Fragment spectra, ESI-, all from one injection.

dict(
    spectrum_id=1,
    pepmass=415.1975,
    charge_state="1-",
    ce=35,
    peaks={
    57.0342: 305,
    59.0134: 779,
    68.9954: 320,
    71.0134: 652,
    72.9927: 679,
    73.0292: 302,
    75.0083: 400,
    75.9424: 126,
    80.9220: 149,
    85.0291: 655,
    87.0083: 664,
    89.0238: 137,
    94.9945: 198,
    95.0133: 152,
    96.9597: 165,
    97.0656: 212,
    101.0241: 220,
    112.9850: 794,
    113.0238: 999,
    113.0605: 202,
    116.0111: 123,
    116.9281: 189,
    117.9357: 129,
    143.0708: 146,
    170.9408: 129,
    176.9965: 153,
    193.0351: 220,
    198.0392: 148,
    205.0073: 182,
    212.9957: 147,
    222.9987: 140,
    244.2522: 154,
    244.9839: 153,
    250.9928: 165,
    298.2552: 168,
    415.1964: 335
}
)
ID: Best ion formula, uncertain: C20H31O9-. Observed at 8.0 min.
Fragment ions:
57.0342: C3H5O-
59.0134: C2H3O2-
71.0134: C3H3O2-
72.9927: C2HO3-
73.0292: C3H5O2-
75.0083: C2H3O3-
85.0291: C4H5O2-
87.0083: C3H3O3-
89.0238: C3H5O3-
95.0133: C5H3O2-
97.0656: C6H9O-
101.0241: C4H5O3-
113.0238: C5H5O3-
113.0605: C6H9O2-
143.0708: C7H11O3-
193.0351: C6H9O7-
415.1964: precursor

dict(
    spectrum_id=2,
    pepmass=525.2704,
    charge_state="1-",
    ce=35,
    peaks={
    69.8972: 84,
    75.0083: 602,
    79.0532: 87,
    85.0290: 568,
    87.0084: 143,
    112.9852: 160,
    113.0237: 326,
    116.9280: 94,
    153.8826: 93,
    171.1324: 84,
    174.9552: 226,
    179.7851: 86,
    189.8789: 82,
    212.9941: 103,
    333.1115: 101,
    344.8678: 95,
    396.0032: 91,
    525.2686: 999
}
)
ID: Best ion formula, uncertain: C27H41O10-. Observed at 8.0 min.
Fragment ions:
75.0083: C2H3O3-
85.0290: C4H5O2-
87.0084: C3H3O3-
113.0237: C5H5O3-
525.2686: precursor

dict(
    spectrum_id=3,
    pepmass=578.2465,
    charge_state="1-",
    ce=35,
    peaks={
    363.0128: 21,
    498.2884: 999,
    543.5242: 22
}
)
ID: Best ion formula, uncertain: C26H44NO9S2-. Observed at 8.0 min.

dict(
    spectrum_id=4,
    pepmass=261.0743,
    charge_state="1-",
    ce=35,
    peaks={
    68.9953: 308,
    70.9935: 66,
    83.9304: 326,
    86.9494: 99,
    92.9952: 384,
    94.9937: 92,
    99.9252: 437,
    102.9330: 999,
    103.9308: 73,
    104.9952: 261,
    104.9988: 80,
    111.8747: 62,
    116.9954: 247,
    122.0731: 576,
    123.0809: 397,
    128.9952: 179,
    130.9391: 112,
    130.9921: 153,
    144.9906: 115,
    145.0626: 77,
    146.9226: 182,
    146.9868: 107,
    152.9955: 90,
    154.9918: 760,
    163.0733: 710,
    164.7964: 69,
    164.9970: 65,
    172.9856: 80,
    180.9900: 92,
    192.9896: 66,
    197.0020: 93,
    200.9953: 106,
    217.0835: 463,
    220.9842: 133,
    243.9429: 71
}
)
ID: Ion C12H14NaO5-, likely [M+Na-2H]- of C12H16O5; structure open. Another ion of the same compound would help confirm this. The spectrum may be mixed. Observed at 8.4 min.
Fragment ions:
68.9953: CH2NaO2- loss of C11H12O3
92.9952: C3H2NaO2- loss of C9H12O3
104.9952: C4H2NaO2- loss of C8H12O3
122.0731: C8H10O-•
123.0809: C8H11O- loss of C4H3NaO4
145.0626: C8H10NaO- loss of C4H4O4
163.0733: C8H12NaO2- loss of C4H2O3
217.0835: C11H14NaO3- loss of CO2

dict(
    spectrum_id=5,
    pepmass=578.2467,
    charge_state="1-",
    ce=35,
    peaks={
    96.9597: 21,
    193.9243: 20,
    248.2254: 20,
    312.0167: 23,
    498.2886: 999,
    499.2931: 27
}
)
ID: Best ion formula, uncertain: C26H44NO9S2-. This scan alone may not settle the call. Observed at 8.4 min.

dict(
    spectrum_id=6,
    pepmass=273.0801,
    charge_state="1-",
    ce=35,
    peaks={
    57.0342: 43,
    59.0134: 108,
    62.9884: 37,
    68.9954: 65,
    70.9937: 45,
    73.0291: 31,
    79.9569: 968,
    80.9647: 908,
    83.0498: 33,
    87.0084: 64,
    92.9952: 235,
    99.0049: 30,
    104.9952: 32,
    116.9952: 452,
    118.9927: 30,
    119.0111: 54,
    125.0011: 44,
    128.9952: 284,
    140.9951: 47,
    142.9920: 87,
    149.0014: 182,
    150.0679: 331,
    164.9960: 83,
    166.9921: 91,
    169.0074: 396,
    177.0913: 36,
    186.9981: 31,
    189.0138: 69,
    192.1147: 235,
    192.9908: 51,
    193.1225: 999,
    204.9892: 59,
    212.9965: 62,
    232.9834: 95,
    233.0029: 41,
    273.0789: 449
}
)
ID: Precursor loses SO3 to 193.1225. Candidate ion formulas, none certain: C12H17O5S- (48% of fragment height). The first would be C12H18O5S as [M-H]-. If C12H17O5S-: assigned ions: 193.1225 C12H17O2-, 87.0084 C3H3O3-, 80.9647 HO3S-, 59.0134 C2H3O2-, 57.0342 C3H5O-. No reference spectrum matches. The spectrum may be mixed. Observed at 8.5 min.

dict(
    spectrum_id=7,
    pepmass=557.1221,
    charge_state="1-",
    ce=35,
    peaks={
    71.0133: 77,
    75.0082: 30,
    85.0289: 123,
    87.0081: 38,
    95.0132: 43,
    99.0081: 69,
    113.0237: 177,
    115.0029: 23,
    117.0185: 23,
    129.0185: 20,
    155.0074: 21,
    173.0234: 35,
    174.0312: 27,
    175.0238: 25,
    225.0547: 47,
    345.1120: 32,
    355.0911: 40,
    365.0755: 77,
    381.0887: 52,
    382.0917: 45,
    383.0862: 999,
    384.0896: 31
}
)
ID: Ion formula C28H26ClO10-; adduct and structure open. This scan alone may not settle the call. Observed at 8.8 min.

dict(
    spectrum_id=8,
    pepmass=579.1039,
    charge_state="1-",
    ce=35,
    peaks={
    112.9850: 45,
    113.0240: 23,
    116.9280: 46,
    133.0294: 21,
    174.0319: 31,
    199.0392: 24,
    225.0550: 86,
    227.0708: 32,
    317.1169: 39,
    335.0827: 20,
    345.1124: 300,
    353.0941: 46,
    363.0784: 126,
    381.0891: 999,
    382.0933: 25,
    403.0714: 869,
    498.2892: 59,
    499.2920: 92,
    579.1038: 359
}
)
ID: Ion C28H25ClNaO10-, likely [M+Na-2H]- of C28H27ClO10; structure open. Another ion of the same compound would help confirm this. Observed at 8.8 min.
Fragment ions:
112.9850: C2H2NaO4-
225.0550: C14H9O3-
345.1124: C22H17O4-
353.0941: C21H18ClO3-
363.0784: C22H16ClO3-
403.0714: C24H16ClO4- loss of C4H9NaO6
579.1038: precursor

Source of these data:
Organism or sample type: Homo sapiens
Acquired on: Thermo Orbitrap Fusion Lumos Tribrid
Sample: clinical group: leukemia, short-term responder to CD19 CAR T therapy; method: reversed-phase negative; treatment: CD19 CAR T cell therapy; time: day 28 after CAR T infusion; material: bone marrow serum; sample source: Bone marrow serum
Dataset: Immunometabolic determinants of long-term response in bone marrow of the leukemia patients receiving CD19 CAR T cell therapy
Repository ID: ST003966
